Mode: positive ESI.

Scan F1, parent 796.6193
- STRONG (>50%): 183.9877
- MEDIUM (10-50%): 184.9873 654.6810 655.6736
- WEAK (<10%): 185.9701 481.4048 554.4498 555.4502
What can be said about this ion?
Ion formula probably C46H87NO7P+. A better scan would help confirm this. It comes off at 3430 s.

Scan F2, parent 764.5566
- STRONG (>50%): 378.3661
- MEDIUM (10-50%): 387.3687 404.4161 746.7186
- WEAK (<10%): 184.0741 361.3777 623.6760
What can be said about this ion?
Ion formula probably C44H79NO7P+. Much of the strong signal is not assigned to this ion. It comes off at 3434 s.

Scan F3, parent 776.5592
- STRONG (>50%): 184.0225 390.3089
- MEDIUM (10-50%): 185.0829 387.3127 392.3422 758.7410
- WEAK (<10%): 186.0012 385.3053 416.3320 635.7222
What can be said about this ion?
Ion formula probably C45H79NO7P+. A better scan would help confirm this. It comes off at 3434 s.

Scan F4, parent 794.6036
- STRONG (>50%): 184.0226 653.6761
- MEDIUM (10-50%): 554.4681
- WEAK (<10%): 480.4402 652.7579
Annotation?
Ion formula probably C46H85NO7P+. It comes off at 3447 s.

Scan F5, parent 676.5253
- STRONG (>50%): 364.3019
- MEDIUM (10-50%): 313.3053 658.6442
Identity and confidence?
Ion formula C37H75NO7P+; adduct and structure open. A better scan would help confirm this. It comes off at 3451 s.

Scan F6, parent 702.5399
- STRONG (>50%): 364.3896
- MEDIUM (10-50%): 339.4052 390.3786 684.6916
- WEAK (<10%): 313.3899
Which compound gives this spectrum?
Ion formula C39H77NO7P+; adduct and structure open. A better scan would help confirm this. Much of the strong signal is not assigned to this ion. It comes off at 3460 s.

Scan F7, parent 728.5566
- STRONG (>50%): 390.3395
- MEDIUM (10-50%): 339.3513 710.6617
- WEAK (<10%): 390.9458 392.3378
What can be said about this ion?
Ion formula C41H79NO7P+; adduct and structure open. Class: Glycerophospholipids. A better scan would help confirm this. It comes off at 3484 s.

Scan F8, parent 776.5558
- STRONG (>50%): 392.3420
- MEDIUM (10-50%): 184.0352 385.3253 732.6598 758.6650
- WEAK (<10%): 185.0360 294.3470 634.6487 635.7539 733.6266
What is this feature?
Tentatively the lipid PE 40:5 (C45H80NO8P, [M+H-H2O]+). A better scan would help confirm this. It comes off at 3494 s.

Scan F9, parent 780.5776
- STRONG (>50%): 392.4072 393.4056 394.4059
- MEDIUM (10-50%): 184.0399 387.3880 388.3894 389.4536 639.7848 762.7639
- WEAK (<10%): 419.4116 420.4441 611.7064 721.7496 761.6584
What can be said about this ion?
Ion formula probably C45H81NO7P+. What was isolated is the M+2 isotope of that ion. It comes off at 3516 s.

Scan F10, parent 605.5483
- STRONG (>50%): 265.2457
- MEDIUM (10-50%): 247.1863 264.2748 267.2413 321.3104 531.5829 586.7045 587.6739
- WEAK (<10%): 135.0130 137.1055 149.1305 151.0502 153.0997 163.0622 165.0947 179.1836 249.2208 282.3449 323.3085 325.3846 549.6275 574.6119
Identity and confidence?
Ion formula probably C39H73O4+. Much of the strong signal is not assigned to this ion. It comes off at 3525 s.

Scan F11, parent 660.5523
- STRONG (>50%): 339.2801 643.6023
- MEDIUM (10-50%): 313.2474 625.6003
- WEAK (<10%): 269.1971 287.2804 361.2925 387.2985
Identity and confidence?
Ion formula C41H74NO5+; adduct and structure open. A better scan would help confirm this. Much of the strong signal is not assigned to this ion. It comes off at 3544 s.

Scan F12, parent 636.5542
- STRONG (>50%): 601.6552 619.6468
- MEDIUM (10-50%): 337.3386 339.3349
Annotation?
Reads as inorganic or metal-containing ion. It comes off at 3560 s.

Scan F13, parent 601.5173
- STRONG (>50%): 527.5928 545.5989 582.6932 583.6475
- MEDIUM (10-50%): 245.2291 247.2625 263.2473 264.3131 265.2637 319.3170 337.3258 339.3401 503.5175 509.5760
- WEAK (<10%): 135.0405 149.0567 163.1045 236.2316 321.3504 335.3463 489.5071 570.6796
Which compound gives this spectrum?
Ion formula probably C39H69O4+. Much of the strong signal is not assigned to this ion. It comes off at 3570 s.

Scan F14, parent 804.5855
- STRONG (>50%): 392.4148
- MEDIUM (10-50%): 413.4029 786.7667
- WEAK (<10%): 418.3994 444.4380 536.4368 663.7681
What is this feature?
Ion formula C47H83NO7P+; adduct and structure open. A better scan would help confirm this. Much of the strong signal is not assigned to this ion. It comes off at 3572 s.

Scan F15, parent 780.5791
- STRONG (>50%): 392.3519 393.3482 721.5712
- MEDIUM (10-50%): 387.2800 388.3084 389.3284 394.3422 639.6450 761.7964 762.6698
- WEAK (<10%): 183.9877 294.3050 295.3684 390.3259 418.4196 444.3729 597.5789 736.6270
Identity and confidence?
Ion formula C45H81NO7P+; adduct and structure open. Class: Glycerophospholipids. What was isolated is the M+2 isotope of that ion. It comes off at 3577 s.

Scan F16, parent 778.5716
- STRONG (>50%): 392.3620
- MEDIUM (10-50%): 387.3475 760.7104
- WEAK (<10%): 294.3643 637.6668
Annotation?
Ion formula C45H81NO7P+; adduct and structure open. A better scan would help confirm this. It comes off at 3582 s.

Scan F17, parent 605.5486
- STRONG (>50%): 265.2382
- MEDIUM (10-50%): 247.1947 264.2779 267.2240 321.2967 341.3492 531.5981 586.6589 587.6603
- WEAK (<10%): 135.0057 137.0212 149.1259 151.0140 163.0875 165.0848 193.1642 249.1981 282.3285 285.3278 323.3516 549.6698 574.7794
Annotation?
Ion formula C39H73O4+; adduct and structure open. A better scan would help confirm this. Much of the strong signal is not assigned to this ion. It comes off at 3587 s.

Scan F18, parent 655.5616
- STRONG (>50%): 655.5653 [precursor]
- MEDIUM (10-50%): 95.0852 [C7H11+] 203.1791 [C15H23+] 369.3358 [C23H45O3+]
- WEAK (<10%): 91.0539 [C7H7+] 93.0695 [C7H9+] 97.1009 [C7H13+] 105.0697 [C8H9+] 107.0852 [C8H11+] 109.1009 [C8H13+] 111.1166 [C8H15+] 117.0696 [C9H9+] 119.0854 [C9H11+] 121.1011 [C9H13+] 123.1166 [C9H15+] 131.0854 [C10H11+] 133.1012 [C10H13+] 135.1168 [C10H15+] 137.1322 [C10H17+] 147.1168 [C11H15+] 175.1479 [C13H19+] 423.3465 [C26H47O4+]
What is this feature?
Ion formula probably C43H75O4+. It comes off at 3593 s.

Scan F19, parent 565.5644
- STRONG (>50%): 282.2790 [C18H36NO+] 310.3101 [C20H40NO+]
- MEDIUM (10-50%): 281.2953 [C18H37N2+] 299.3058 [C18H39N2O+] 309.3266 [C20H41N2+] 327.3369 [C20H43N2O+]
- WEAK (<10%): 565.5665 [precursor]
What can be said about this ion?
Likely N-[2-(hexadecanoylamino)ethyl]octadecanamide, CCCCCCCCCCCCCCCCCC(=O)NCCNC(=O)CCCCCCCCCCCCCCC or a close isomer (C36H72N2O2, [M+H]+). Class: Fatty Acyls. It comes off at 3603 s.
Possible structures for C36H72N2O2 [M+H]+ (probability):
73% N-[2-(hexadecanoylamino)ethyl]octadecanamide, CCCCCCCCCCCCCCCCCC(=O)NCCNC(=O)CCCCCCCCCCCCCCC
27% something else

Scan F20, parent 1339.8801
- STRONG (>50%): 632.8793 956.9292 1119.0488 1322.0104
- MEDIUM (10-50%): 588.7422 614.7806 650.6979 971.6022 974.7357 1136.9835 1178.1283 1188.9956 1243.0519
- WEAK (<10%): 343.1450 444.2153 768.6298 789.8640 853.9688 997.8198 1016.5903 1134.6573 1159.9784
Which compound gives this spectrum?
Ion formula probably C68H127N2O23+. This ion alone may not settle the call. Much of the strong signal is not assigned to this ion. It comes off at 3618 s.

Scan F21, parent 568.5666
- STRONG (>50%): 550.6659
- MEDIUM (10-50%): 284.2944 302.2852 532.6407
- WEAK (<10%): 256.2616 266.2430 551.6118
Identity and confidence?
Ion formula probably C36H74NO3+. Much of the strong signal is not assigned to this ion. It comes off at 3627 s.

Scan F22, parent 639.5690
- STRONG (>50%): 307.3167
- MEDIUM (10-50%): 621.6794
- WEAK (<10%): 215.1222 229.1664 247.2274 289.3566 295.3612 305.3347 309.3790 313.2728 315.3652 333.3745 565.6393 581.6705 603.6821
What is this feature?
Ion formula probably C43H75O3+. A better scan would help confirm this. Much of the strong signal is not assigned to this ion. It comes off at 3633 s.

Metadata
Organism or sample type: Papio anubis
Instrument: LTQ Orbitrap Velos (Thermo Scientific)
Study design: Study of how moderate maternal nutrient restriction causing intrauterine growth restriction affects fetal baboon cardiac tissue. Lipidomics of fetal heart tissue was done, with fetuses from control-fed or 70% diet-restricted mothers.
Sample: material: fetal cardiac tissue
Study: MetaboLights MTBLS426 - GNPS Sexual dimorphism in the fetal cardiac response to maternal nutrient restriction.
Keywords: Papio anubis
